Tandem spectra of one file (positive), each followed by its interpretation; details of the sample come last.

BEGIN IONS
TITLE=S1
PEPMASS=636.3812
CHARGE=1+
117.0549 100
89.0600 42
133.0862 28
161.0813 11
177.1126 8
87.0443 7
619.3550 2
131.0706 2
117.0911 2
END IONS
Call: [M+NH4]+ of C27H54O15, probably COC(=O)COCCOCCOCCOCCOCCOCCOCCOCCOCCOCCOCCOCCO. Class: Carboxylic acids and derivatives. Estimated probability 0.74. RT 5.2 min.
Chance of each structure for C27H54O15 [M+NH4]+: COC(=O)COCCOCCOCCOCCOCCOCCOCCOCCOCCOCCOCCOCCO: 74%; O=C(O)CCOCCOCCOCCOCCOCCOCCOCCOCCOCCOCCOCCOCCO: 6%; something else: 20%
Annotated peaks: m/z 177.1126 C8H17O4+; m/z 161.0813 C7H13O4+; m/z 117.0549 C5H9O3+; m/z 89.0600 C4H9O2+; m/z 87.0443 C4H7O2+

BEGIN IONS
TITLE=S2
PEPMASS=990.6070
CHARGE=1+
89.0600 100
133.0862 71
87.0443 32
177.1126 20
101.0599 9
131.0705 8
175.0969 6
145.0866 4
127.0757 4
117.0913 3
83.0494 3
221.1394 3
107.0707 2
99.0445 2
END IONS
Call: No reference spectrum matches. Formula: undetermined. By mass alone: 131.0705 C6H11O3+, 101.0599 C5H9O2+, 89.0600 C4H9O2+, 87.0443 C4H7O2+. Often a marker: 89.0600 (polyethylene glycol unit); isomers are possible. RT 5.3 min.

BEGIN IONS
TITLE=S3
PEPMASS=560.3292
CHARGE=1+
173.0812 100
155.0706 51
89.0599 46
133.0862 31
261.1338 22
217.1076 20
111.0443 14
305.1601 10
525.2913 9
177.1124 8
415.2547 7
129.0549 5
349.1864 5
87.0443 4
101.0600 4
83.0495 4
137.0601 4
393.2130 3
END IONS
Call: [M+NH4]+ of C24H46O13; a weak lead is O=C(O)CCCCC(=O)OCCOCCOCCOCCOCCOCCOCCOCCOCCO or something close to it. Estimated probability 0.51. RT 5.3 min.
Chance of each structure for C24H46O13 [M+NH4]+: O=C(O)CCCCC(=O)OCCOCCOCCOCCOCCOCCOCCOCCOCCO: 41%; something else: 59%
Annotated peaks: m/z 525.2913 C24H45O12+ loss of H2O + NH3; m/z 415.2547 C18H39O10+ loss of C6H11NO3; m/z 305.1601 C14H25O7+; m/z 261.1338 C12H21O6+; m/z 217.1076 C10H17O5+; m/z 177.1124 C8H17O4+; m/z 173.0812 C8H13O4+; m/z 155.0706 C8H11O3+; m/z 129.0549 C6H9O3+; m/z 111.0443 C6H7O2+; m/z 89.0599 C4H9O2+; m/z 87.0443 C4H7O2+

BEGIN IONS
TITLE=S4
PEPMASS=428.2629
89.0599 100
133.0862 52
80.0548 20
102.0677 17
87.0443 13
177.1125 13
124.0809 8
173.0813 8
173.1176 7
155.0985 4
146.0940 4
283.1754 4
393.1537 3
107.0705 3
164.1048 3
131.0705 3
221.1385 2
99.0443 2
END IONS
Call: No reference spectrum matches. Candidate ion formulas, none certain: C20H39NNaO7+, score 0.09. By mass alone: 173.1176 C9H17O3+, 173.0813 C8H13O4+, 89.0599 C4H9O2+, 87.0443 C4H7O2+. Often a marker: 89.0599 (polyethylene glycol unit); isomers are possible. RT 5.3 min.

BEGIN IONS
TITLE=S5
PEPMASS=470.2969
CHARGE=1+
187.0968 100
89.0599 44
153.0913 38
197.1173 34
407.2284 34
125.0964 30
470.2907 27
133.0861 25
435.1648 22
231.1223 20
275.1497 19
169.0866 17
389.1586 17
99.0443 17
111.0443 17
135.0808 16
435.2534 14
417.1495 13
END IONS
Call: Ion formula probably C21H44NO10+. This ion alone may not settle the call. Estimated probability 0.68. RT 5.3 min.
Annotated peaks: m/z 407.2284 C19H35O9+ loss of C2H9NO; m/z 231.1223 C11H19O5+; m/z 197.1173 C11H17O3+; m/z 187.0968 C9H15O4+; m/z 169.0866 C9H13O3+; m/z 153.0913 C9H13O2+; m/z 135.0808 C9H11O+; m/z 125.0964 C8H13O+; m/z 111.0443 C6H7O2+; m/z 99.0443 C5H7O2+; m/z 89.0599 C4H9O2+

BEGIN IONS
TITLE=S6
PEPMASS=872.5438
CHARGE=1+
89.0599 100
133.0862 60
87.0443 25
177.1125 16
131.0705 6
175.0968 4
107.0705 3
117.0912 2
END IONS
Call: [M+NH4]+ of C38H78O20, probably OCCOCCOCCOCCOCCOCCOCCOCCOCCOCCOCCOCCOCCOCCOCCOCCOCCOCCOCCO. Estimated probability 0.73. RT 5.3 min.
Chance of each structure for C38H78O20 [M+NH4]+: OCCOCCOCCOCCOCCOCCOCCOCCOCCOCCOCCOCCOCCOCCOCCOCCOCCOCCOCCO: 73%; something else: 27%
Annotated peaks: m/z 177.1125 C8H17O4+; m/z 131.0705 C6H11O3+; m/z 89.0599 C4H9O2+; m/z 87.0443 C4H7O2+

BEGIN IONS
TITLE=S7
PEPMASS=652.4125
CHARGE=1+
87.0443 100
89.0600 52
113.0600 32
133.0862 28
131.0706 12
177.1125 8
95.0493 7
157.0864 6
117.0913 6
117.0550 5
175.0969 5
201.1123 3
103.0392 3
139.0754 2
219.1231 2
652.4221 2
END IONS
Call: [M+NH4]+ of C28H58O15; best candidate, uncertain: HO-PEG14-OH, OCCOCCOCCOCCOCCOCCOCCOCCOCCOCCOCCOCCOCCOCCO. Class: Organooxygen compounds. Estimated probability 0.69. RT 5.3 min.
Chance of each structure for C28H58O15 [M+NH4]+: HO-PEG14-OH, OCCOCCOCCOCCOCCOCCOCCOCCOCCOCCOCCOCCOCCOCCO: 69%; something else: 31%
Annotated peaks: m/z 177.1125 C8H17O4+; m/z 175.0969 C8H15O4+; m/z 157.0864 C8H13O3+; m/z 131.0706 C6H11O3+; m/z 117.0913 C6H13O2+; m/z 117.0550 C5H9O3+; m/z 113.0600 C6H9O2+; m/z 95.0493 C6H7O+; m/z 89.0600 C4H9O2+; m/z 87.0443 C4H7O2+

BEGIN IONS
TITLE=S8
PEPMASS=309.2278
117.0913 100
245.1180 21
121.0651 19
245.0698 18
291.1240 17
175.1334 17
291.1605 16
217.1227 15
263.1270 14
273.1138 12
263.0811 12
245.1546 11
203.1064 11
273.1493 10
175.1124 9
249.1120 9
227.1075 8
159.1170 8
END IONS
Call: Ion formula probably C15H33O6+. RT 5.3 min.

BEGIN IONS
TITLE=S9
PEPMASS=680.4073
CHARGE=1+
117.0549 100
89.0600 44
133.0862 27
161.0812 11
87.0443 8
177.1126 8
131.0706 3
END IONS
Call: [M+NH4]+ of C29H58O16; best candidate, uncertain: COC(=O)COCCOCCOCCOCCOCCOCCOCCOCCOCCOCCOCCOCCOCCO. Class: Carboxylic acids and derivatives. Estimated probability 0.69. RT 5.4 min.
Chance of each structure for C29H58O16 [M+NH4]+: COC(=O)COCCOCCOCCOCCOCCOCCOCCOCCOCCOCCOCCOCCOCCO: 69%; O=C(O)CCOCCOCCOCCOCCOCCOCCOCCOCCOCCOCCOCCOCCOCCO: 3%; something else: 28%
Annotated peaks: m/z 177.1126 C8H17O4+; m/z 161.0812 C7H13O4+; m/z 117.0549 C5H9O3+; m/z 89.0600 C4H9O2+; m/z 87.0443 C4H7O2+

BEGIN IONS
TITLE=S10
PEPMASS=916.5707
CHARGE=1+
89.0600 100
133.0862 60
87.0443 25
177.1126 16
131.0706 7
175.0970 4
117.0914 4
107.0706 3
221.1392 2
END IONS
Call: [M+NH4]+ of C40H82O21, probably OCCOCCOCCOCCOCCOCCOCCOCCOCCOCCOCCOCCOCCOCCOCCOCCOCCOCCOCCOCCO. Class: Organooxygen compounds. Estimated probability 0.77. RT 5.4 min.
Chance of each structure for C40H82O21 [M+NH4]+: OCCOCCOCCOCCOCCOCCOCCOCCOCCOCCOCCOCCOCCOCCOCCOCCOCCOCCOCCOCCO: 77%; something else: 23%
Annotated peaks: m/z 177.1126 C8H17O4+; m/z 131.0706 C6H11O3+; m/z 89.0600 C4H9O2+; m/z 87.0443 C4H7O2+

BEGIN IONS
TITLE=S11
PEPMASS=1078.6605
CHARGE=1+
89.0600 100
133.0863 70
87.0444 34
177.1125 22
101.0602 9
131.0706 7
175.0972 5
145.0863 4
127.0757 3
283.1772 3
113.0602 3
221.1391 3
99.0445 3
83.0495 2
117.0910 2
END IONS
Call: Ion formula probably C47H100NO25+. Estimated probability 0.61. RT 5.4 min.
Chance of each structure for C47H96O25 [M+NH4]+: OCCOCCOCCOCCOCCOCCOCCOCCOCCOCCOCCOCCOCCOCCOCCOCCOCCOCCOCCOCCOCCOCCOCC(O)CO (in silico): 7%; COC(O)COCCOCCOCCOCCOCCOCCOCCOCCOCCOCCOCCOCCOCCOCCOCCOCCOCCOCCOCCOCCOCCOCCO: 5%; something else: 88%
Annotated peaks: m/z 177.1125 C8H17O4+; m/z 175.0972 C8H15O4+; m/z 145.0863 C7H13O3+; m/z 131.0706 C6H11O3+; m/z 101.0602 C5H9O2+; m/z 89.0600 C4H9O2+; m/z 87.0444 C4H7O2+

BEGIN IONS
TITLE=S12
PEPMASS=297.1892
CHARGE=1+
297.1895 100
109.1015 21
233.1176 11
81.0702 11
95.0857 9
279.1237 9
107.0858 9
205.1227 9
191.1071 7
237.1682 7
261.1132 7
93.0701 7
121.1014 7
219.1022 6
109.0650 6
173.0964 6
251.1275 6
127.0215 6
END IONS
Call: Ion formula probably C16H26NO4+. The selected precursor is its M+1 isotope peak. Estimated probability 0.61. RT 5.4 min.

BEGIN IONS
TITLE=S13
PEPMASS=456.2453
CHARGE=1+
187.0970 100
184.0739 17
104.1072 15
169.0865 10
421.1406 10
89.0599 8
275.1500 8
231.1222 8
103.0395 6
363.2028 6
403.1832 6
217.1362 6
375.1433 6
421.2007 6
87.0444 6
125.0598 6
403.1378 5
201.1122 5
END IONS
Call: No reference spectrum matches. Candidate ion formulas, none certain: C19H38NO11+, score 0.38. By mass alone: 169.0865 C9H13O3+, 125.0598 C7H9O2+, 104.1072 C5H14NO+, 103.0395 C4H7O3+, 89.0599 C4H9O2+, 87.0444 C4H7O2+. RT 5.4 min.

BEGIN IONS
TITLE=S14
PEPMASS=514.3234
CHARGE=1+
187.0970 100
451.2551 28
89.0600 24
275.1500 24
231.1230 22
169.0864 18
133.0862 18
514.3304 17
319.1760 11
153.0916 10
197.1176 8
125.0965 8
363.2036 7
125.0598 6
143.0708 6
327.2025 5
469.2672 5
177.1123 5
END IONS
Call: Likely formula C23H44O11 ([M+NH4]+, ion C23H48NO11+). Estimated probability 0.88. RT 5.4 min.
Annotated peaks: m/z 451.2551 C21H39O10+ loss of C2H9NO; m/z 327.2025 C14H31O8+ loss of C9H17NO3; m/z 275.1500 C13H23O6+; m/z 231.1230 C11H19O5+; m/z 197.1176 C11H17O3+; m/z 187.0970 C9H15O4+; m/z 177.1123 C8H17O4+; m/z 169.0864 C9H13O3+; m/z 153.0916 C9H13O2+; m/z 143.0708 C7H11O3+; m/z 125.0965 C8H13O+; m/z 125.0598 C7H9O2+; m/z 89.0600 C4H9O2+

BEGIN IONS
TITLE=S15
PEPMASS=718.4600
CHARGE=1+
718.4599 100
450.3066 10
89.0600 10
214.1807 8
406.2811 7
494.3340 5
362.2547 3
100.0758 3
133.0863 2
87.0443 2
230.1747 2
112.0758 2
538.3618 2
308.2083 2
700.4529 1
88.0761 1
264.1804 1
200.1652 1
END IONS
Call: Ion formula probably C33H68NO15+. This spectrum alone may not be enough to confirm it. Estimated probability 0.60. RT 5.4 min.
Annotated peaks: m/z 718.4599 C33H68NO15+ (precursor); m/z 494.3340 C24H48NO9+; m/z 450.3066 C22H44NO8+; m/z 406.2811 C20H40NO7+; m/z 362.2547 C18H36NO6+; m/z 308.2083 C14H30NO6+; m/z 264.1804 C12H26NO5+; m/z 230.1747 C12H24NO3+; m/z 214.1807 C12H24NO2+; m/z 200.1652 C11H22NO2+; m/z 89.0600 C4H9O2+; m/z 87.0443 C4H7O2+

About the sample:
Source given for the study: environmental samples
MS platform: Q Exactive
Study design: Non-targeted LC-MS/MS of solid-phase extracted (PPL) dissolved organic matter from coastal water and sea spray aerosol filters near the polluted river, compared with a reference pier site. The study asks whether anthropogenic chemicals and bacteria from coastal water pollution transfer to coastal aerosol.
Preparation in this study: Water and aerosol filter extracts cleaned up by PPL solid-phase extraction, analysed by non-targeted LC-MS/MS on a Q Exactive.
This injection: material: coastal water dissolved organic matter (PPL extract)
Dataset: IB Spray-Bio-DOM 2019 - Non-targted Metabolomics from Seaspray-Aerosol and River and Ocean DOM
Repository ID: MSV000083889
